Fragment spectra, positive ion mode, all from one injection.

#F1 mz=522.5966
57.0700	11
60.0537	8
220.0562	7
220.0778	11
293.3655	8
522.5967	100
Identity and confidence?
Best ion formula, uncertain: C36H76N+.

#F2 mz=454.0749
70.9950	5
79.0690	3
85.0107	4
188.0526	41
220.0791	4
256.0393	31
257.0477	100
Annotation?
[M+H]+ of C21H18F3NO3S2; best candidate, uncertain: Cc1cc(SCc2sc(-c3ccc(C(F)(F)F)cc3)nc2C)ccc1OCC(=O)O.

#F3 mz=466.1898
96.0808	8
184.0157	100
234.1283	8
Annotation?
Best structure, with high confidence: Cisapride, COc1cc(N)c(Cl)cc1C(=O)NC1CCN(CCCOc2ccc(F)cc2)CC1OC (C23H29ClFN3O4, [M+H]+). Class: Benzene and substituted derivatives. Estimated probability 0.94.
Peak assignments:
96.0808: C6H10N+
Candidates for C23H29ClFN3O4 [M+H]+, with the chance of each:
Cisapride, COc1cc(N)c(Cl)cc1C(=O)NC1CCN(CCCOc2ccc(F)cc2)CC1OC, p=94%
something else, p=6%

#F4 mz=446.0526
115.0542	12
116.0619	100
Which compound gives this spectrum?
Best structure, with high confidence: O=S(=O)(NCCNCC=Cc1ccc(Br)cc1)c1cccc2cnccc12 (C20H20BrN3O2S, [M+H]+). Class: Isoquinolines and derivatives. Estimated probability 0.90.
Peak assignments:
116.0619: C9H8+•
115.0542: C9H7+
Candidates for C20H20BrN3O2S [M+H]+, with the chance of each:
O=S(=O)(NCCNCC=Cc1ccc(Br)cc1)c1cccc2cnccc12, p=90%
something else, p=10%

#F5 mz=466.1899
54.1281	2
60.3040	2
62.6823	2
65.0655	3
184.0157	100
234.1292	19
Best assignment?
Best structure, with high confidence: Cisapride, COc1cc(N)c(Cl)cc1C(=O)NC1CCN(CCCOc2ccc(F)cc2)CC1OC (C23H29ClFN3O4, [M+H]+). Class: Benzene and substituted derivatives. Estimated probability 0.95.
Peak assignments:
234.1292: C14H17FNO+
Candidates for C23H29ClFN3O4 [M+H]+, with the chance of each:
Cisapride, COc1cc(N)c(Cl)cc1C(=O)NC1CCN(CCCOc2ccc(F)cc2)CC1OC, p=95%
something else, p=5%
